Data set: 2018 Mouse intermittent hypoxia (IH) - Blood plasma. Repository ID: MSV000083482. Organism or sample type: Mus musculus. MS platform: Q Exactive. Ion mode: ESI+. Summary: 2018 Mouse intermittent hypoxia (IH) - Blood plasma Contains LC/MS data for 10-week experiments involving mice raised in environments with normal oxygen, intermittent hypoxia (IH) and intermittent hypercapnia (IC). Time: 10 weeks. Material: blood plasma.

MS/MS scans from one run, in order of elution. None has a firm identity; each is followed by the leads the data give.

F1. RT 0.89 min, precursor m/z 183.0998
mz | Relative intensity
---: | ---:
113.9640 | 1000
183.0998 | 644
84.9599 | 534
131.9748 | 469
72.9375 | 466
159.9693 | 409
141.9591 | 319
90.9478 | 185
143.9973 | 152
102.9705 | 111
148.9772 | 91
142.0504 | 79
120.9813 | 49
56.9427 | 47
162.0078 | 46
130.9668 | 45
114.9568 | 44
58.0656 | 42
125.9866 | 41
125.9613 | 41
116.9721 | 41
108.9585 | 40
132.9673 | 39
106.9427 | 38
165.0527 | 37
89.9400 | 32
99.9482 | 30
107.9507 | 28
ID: Reads as inorganic or metal-containing ion.

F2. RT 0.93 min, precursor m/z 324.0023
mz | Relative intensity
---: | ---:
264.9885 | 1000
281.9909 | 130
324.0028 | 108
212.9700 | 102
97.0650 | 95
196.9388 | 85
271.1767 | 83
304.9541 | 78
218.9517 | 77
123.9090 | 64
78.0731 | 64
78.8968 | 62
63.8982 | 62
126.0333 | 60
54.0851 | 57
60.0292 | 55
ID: Reads as inorganic or metal-containing ion.

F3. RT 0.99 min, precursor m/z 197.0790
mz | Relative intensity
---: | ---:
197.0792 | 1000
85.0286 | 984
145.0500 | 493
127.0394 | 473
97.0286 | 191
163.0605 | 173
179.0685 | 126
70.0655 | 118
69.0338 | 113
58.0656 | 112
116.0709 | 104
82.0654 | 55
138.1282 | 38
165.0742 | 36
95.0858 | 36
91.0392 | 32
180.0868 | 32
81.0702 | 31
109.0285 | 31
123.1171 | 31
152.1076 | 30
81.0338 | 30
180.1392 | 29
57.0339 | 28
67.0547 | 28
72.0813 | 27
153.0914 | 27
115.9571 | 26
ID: Losses from the precursor: H2O to 179.0685. Fragments with one fitting formula: 145.0500 C6H9O4+, 127.0394 C6H7O3+, 116.0709 C5H10NO2+, 97.0286 C5H5O2+, 85.0286 C4H5O2+, 69.0338 C4H5O+, 58.0656 C3H8N+.

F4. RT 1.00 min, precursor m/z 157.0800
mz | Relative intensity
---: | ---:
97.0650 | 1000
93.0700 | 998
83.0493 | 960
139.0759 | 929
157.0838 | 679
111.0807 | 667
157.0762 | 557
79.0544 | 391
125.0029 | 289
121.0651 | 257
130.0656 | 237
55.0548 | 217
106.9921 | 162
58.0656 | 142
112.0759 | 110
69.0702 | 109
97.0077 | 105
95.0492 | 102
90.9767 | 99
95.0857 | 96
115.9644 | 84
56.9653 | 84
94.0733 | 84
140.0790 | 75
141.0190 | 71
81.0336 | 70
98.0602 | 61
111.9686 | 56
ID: Fragments with one fitting formula: 95.0857 C7H11+, 93.0700 C7H9+, 79.0544 C6H7+, 69.0702 C5H9+, 58.0656 C3H8N+, 55.0548 C4H7+.

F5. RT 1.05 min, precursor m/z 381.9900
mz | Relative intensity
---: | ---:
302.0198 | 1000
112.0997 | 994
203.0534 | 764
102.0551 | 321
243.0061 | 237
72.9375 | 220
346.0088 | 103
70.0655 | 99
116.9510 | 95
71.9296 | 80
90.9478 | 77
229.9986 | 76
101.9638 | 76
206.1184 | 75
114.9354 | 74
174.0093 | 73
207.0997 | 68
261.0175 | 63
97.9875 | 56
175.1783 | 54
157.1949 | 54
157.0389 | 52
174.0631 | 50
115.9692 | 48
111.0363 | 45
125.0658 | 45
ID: Fragments with one fitting formula: 157.1949 C11H25+, 102.0551 C4H8NO2+, 70.0655 C4H8N+.

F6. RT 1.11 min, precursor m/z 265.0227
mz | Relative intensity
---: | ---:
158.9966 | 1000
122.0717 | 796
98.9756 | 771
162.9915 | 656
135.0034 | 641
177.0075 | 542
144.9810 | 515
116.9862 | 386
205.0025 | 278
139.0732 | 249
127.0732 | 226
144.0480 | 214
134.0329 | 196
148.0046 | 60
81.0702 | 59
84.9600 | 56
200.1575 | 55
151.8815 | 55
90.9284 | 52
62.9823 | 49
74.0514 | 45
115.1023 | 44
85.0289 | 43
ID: Losses from the precursor: C2H4O2 to 205.0025.

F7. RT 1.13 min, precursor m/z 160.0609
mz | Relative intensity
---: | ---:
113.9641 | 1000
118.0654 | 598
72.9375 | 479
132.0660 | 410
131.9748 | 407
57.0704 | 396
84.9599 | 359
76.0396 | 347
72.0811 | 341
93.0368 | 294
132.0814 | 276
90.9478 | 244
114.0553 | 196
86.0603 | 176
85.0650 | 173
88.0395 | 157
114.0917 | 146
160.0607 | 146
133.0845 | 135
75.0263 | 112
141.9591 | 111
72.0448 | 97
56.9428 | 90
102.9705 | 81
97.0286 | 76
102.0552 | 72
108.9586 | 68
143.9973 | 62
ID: Ion formula probably C6H10NO4+. This spectrum alone may not be enough to confirm it. Much of the strong signal is not assigned to this ion.

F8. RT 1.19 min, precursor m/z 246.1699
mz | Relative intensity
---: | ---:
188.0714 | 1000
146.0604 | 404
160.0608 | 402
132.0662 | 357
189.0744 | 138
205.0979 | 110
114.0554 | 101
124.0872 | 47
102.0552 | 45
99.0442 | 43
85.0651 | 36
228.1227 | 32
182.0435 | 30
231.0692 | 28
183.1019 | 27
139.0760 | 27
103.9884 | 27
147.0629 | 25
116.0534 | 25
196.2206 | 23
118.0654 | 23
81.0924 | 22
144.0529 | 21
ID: Ion formula probably C12H24NO4+. Much of the strong signal is not assigned to this ion.

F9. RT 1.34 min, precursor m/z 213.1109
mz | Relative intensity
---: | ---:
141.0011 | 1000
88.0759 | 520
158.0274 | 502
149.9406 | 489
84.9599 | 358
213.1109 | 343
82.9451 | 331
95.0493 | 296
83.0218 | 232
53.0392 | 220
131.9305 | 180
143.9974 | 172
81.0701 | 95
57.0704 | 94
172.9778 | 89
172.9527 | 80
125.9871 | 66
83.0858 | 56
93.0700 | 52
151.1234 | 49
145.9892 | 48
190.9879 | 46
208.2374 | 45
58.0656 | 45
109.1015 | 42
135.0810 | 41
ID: Fragments with one fitting formula: 95.0493 C6H7O+, 93.0700 C7H9+, 88.0759 C4H10NO+, 83.0858 C6H11+, 81.0701 C6H9+, 57.0704 C4H9+, 53.0392 C4H5+.

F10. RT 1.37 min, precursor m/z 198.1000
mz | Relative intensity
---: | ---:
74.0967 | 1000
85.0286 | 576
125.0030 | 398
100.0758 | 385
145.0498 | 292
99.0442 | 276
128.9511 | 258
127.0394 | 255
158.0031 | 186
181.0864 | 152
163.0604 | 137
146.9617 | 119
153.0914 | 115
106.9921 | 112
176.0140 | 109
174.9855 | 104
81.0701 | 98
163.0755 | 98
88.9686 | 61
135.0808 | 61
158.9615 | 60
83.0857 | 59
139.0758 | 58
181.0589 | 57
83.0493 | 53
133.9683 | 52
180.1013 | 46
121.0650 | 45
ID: Fragments with one fitting formula: 153.0914 C9H13O2+, 139.0758 C8H11O2+, 135.0808 C9H11O+, 127.0394 C6H7O3+, 81.0701 C6H9+, 74.0967 C4H12N+.

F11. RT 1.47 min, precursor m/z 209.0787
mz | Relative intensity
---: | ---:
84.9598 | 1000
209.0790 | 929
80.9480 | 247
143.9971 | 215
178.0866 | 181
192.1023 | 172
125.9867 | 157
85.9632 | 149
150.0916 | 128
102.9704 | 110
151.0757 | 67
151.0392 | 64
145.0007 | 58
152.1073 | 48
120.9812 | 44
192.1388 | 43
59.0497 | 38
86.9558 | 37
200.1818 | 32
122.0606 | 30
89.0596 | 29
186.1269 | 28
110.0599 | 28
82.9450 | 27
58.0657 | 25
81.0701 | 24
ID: Not annotated.

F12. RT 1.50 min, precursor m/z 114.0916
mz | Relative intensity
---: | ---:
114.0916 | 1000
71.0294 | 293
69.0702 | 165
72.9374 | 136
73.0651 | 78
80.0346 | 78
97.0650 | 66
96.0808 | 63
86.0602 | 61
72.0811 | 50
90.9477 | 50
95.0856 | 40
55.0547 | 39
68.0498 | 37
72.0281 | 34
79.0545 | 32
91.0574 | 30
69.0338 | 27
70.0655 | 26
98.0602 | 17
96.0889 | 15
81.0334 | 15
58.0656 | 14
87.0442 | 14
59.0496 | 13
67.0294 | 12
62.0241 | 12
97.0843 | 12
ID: The ion is C6H12NO+.

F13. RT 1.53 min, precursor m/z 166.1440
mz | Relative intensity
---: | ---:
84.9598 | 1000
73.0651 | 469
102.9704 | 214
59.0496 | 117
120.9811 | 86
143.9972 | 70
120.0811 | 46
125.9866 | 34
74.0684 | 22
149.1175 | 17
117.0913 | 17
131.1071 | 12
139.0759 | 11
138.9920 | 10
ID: Ion C7H20NO3+, likely [M+NH4]+ of C7H16O3; structure open. Much of the strong signal is not assigned to this ion.

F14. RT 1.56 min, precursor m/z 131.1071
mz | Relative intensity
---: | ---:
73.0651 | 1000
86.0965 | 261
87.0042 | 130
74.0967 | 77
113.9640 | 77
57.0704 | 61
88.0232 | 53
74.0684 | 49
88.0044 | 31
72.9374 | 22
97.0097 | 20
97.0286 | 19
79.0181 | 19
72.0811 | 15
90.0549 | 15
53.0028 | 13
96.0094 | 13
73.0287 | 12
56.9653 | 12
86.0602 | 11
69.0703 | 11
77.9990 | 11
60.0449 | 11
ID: Fragments with one fitting formula: 86.0965 C5H12N+, 74.0967 C4H12N+, 73.0651 C4H9O+, 57.0704 C4H9+.

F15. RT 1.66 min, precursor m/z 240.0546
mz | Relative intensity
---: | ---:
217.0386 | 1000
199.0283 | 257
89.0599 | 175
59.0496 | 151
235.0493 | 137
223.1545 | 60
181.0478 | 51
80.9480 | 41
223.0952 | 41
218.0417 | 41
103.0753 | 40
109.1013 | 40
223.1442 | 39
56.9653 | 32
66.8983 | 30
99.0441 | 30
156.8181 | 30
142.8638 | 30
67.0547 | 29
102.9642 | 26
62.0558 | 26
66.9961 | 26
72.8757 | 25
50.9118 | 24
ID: Reads as metal adduct ion.
